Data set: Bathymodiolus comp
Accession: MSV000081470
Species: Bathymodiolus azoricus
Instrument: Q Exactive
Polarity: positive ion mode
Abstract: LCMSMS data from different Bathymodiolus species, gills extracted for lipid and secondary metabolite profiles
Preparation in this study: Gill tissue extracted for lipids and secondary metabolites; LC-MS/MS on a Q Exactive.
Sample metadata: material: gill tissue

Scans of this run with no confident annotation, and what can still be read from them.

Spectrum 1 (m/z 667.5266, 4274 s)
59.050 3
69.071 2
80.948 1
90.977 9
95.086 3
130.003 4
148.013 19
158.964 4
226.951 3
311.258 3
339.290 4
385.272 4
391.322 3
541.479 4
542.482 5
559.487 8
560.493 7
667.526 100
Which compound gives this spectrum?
Ion formula probably C41H72NaO5+.
Fragment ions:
- 667.526 C41H72NaO5+ precursor
- 560.493 C38H65NaO+•
- 541.479 C40H61+
- 391.322 C25H43O3+
- 385.272 C23H38NaO3+
- 339.290 C21H39O3+
- 311.258 C19H35O3+
- 148.013 C6H5NaO3+•
- 95.086 C7H11+
- 69.071 C5H9+
- 59.050 C3H7O+

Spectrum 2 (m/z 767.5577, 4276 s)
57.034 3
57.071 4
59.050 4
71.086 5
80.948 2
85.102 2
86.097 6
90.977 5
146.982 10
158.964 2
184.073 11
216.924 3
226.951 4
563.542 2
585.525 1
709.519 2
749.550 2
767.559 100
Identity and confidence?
Losses from the precursor: H2O to 749.550. By mass alone: 86.097 C5H12N+, 85.102 C6H13+, 71.086 C5H11+, 59.050 C3H7O+, 57.071 C4H9+, 57.034 C3H5O+.

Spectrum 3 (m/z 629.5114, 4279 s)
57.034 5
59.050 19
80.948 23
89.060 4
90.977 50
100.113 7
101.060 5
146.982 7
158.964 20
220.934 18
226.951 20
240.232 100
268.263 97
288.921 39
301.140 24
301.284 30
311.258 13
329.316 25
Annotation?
By mass alone: 101.060 C5H9O2+, 100.113 C6H14N+, 59.050 C3H7O+.

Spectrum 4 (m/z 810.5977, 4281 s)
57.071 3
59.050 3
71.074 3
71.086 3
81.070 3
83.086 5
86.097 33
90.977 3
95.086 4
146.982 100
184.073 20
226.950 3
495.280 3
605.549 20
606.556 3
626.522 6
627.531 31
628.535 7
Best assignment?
Ion formula probably C46H85NO8P+. A better scan would help confirm this. Confidence 0.69.
Fragment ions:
- 605.549 C39H73O4+
- 184.073 C5H15NO4P+
- 95.086 C7H11+
- 86.097 C5H12N+
- 83.086 C6H11+

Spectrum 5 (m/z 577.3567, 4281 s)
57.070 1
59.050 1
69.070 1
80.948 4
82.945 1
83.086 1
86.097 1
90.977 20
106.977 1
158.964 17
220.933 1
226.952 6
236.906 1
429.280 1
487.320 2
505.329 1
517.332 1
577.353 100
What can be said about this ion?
By mass alone: 86.097 C5H12N+, 57.070 C4H9+.

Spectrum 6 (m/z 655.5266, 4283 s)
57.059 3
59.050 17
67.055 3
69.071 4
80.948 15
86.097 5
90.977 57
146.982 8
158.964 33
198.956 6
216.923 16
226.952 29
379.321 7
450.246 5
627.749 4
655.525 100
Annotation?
Reads as inorganic or metal-containing ion. Confidence 0.80.

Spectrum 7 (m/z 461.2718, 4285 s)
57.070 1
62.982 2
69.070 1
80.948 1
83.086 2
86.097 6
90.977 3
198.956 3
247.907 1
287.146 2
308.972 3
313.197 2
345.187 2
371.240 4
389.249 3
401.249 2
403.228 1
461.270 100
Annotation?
By mass alone: 86.097 C5H12N+, 83.086 C6H11+, 69.070 C5H9+, 57.070 C4H9+.

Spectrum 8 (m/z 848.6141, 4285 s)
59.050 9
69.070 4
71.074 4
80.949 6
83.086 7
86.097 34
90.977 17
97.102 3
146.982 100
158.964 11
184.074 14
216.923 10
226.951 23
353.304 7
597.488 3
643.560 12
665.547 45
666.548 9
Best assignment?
Likely formula C47H88NO8P ([M+Na]+, ion C47H88NNaO8P+). Likely class: Glycerophospholipids. Confidence 0.83.
Fragment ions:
- 353.304 C20H42NaO3+
- 146.982 C2H5NaO4P+
- 86.097 C5H12N+
- 83.086 C6H11+
- 59.050 C3H7O+

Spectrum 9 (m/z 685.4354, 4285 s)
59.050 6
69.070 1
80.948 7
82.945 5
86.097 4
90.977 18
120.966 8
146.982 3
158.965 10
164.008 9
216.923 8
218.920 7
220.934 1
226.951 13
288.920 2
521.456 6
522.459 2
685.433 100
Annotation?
By mass alone: 86.097 C5H12N+, 69.070 C5H9+, 59.050 C3H7O+. Possible markers: 86.097 (leucine or isoleucine immonium).

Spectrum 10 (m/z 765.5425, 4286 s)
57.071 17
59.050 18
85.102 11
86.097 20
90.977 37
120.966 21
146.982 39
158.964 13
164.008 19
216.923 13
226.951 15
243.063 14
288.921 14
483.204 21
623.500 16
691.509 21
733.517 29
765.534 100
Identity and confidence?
Losses from the precursor: CH4O to 733.517. By mass alone: 86.097 C5H12N+, 85.102 C6H13+, 59.050 C3H7O+, 57.071 C4H9+.

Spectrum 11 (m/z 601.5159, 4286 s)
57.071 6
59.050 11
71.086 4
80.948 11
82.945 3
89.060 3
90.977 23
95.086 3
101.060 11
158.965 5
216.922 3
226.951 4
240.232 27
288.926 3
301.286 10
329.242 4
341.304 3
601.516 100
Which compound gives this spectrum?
By mass alone: 101.060 C5H9O2+, 95.086 C7H11+, 89.060 C4H9O2+, 71.086 C5H11+, 59.050 C3H7O+, 57.071 C4H9+.

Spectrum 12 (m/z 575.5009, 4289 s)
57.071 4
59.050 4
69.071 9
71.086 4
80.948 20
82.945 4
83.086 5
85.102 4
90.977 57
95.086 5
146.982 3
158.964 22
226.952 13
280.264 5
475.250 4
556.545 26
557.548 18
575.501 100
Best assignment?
By mass alone: 95.086 C7H11+, 85.102 C6H13+, 83.086 C6H11+, 71.086 C5H11+, 69.071 C5H9+, 59.050 C3H7O+, 57.071 C4H9+.

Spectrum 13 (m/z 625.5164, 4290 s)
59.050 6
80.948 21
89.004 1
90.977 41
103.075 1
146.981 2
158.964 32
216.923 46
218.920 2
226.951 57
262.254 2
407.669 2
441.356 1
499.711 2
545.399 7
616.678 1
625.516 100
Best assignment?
Reads as inorganic or metal-containing ion. Confidence 0.80.

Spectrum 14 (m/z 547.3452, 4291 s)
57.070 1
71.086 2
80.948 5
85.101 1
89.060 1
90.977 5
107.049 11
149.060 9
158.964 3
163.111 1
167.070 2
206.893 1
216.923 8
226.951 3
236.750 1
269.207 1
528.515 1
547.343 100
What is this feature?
By mass alone: 107.049 C7H7O+, 89.060 C4H9O2+, 85.101 C6H13+, 71.086 C5H11+, 57.070 C4H9+.

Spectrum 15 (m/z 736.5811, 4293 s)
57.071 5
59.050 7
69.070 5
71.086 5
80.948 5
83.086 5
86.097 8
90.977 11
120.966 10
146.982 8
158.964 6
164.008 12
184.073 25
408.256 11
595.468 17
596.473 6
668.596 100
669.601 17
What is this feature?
By mass alone: 86.097 C5H12N+, 69.070 C5H9+, 59.050 C3H7O+.

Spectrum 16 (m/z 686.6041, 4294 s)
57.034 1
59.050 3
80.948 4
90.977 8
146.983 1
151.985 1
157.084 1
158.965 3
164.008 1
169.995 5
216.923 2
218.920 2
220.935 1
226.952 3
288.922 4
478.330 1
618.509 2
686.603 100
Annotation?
Reads as inorganic or metal-containing ion. Confidence 0.80.

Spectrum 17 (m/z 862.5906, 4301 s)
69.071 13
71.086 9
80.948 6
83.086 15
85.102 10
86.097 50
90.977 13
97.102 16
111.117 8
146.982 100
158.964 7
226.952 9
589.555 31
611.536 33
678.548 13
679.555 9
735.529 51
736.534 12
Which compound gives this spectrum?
By mass alone: 111.117 C8H15+, 97.102 C7H13+, 86.097 C5H12N+, 85.102 C6H13+, 83.086 C6H11+, 71.086 C5H11+, 69.071 C5H9+.

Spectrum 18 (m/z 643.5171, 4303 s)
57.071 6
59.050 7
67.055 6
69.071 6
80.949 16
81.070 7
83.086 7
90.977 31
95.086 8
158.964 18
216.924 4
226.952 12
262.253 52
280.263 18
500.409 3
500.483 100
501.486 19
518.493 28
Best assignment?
Tentatively CCCCCCCCCC=CCCC=CC(O)C(COP(=O)(O)CCN)NC(=O)CCCCCCCCCCCCCCC or a related isomer (C36H71N2O5P, [M+H]+). Confidence 0.51.
Candidates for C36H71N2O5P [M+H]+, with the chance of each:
- CCCCCCCCCC=CCCC=CC(O)C(COP(=O)(O)CCN)NC(=O)CCCCCCCCCCCCCCC (0.23)
- not listed (0.77)
Fragment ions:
- 518.493 C34H64NO2+
- 500.483 C34H62NO+
- 280.263 C18H34NO+
- 262.253 C18H32N+
- 95.086 C7H11+
- 83.086 C6H11+
- 81.070 C6H9+
- 69.071 C5H9+
- 67.055 C5H7+
- 59.050 C3H7O+
- 57.071 C4H9+

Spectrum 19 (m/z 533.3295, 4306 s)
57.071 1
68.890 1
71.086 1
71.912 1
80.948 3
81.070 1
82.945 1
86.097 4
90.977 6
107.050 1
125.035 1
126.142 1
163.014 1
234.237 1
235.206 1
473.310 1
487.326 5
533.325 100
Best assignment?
Losses from the precursor: CH2O2 to 487.326, C2H4O2 to 473.310. By mass alone: 125.035 C5H5N2O2+, 107.050 C7H7O+, 86.097 C5H12N+, 81.070 C6H9+, 71.086 C5H11+, 57.071 C4H9+. Possible markers: 86.097 (leucine or isoleucine immonium).

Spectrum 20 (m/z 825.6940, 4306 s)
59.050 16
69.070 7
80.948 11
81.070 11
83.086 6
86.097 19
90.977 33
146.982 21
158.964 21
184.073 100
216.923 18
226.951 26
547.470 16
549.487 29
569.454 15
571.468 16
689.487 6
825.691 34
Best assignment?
By mass alone: 86.097 C5H12N+, 83.086 C6H11+, 81.070 C6H9+, 69.070 C5H9+, 59.050 C3H7O+.

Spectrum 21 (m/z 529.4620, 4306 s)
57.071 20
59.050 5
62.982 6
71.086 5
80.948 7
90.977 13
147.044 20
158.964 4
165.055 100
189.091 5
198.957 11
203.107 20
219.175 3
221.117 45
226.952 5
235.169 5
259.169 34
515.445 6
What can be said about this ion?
Tentatively CCCCCCCCCCCCCCCCCCOC(=O)C=Cc1cc(C(C)(C)C)c(O)c(C(C)(C)C)c1 or a related isomer (C35H60O3, [M+H]+). Confidence 0.52.
Candidates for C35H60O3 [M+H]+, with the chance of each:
- CCCCCCCCCCCCCCCCCCOC(=O)C=Cc1cc(C(C)(C)C)c(O)c(C(C)(C)C)c1 (0.39)
- not listed (0.61)
Fragment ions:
- 259.169 C17H23O2+
- 235.169 C15H23O2+
- 221.117 C13H17O3+
- 203.107 C13H15O2+
- 189.091 C12H13O2+
- 165.055 C9H9O3+
- 147.044 C9H7O2+
- 71.086 C5H11+
- 59.050 C3H7O+
- 57.071 C4H9+

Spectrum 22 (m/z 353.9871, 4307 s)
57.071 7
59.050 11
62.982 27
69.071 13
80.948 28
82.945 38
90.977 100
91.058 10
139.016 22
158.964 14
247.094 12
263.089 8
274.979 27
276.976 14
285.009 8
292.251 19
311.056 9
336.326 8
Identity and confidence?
Reads as inorganic or metal-containing ion. Confidence 0.80.

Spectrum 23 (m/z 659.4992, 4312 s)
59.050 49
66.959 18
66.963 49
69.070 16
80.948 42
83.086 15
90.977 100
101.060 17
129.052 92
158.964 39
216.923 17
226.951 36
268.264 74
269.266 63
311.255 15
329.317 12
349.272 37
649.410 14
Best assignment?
Ion formula probably C39H72KO5+. This ion alone may not settle the call.

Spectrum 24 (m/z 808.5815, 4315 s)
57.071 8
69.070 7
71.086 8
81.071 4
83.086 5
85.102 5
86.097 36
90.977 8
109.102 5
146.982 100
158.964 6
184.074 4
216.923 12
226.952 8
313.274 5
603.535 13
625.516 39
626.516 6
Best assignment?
Likely formula C44H84NO8P ([M+Na]+, ion C44H84NNaO8P+). Likely class: Glycerophospholipids. Confidence 0.80.
Fragment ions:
- 625.516 C39H70NaO4+
- 313.274 C19H37O3+
- 146.982 C2H5NaO4P+
- 109.102 C8H13+
- 86.097 C5H12N+
- 85.102 C6H13+
- 83.086 C6H11+
- 81.071 C6H9+
- 71.086 C5H11+
- 69.070 C5H9+
- 57.071 C4H9+

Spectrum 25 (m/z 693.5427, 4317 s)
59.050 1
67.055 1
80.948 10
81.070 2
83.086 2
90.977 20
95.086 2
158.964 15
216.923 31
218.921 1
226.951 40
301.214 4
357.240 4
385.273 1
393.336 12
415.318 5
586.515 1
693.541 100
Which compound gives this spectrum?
Reads as inorganic or metal-containing ion. Confidence 0.80.
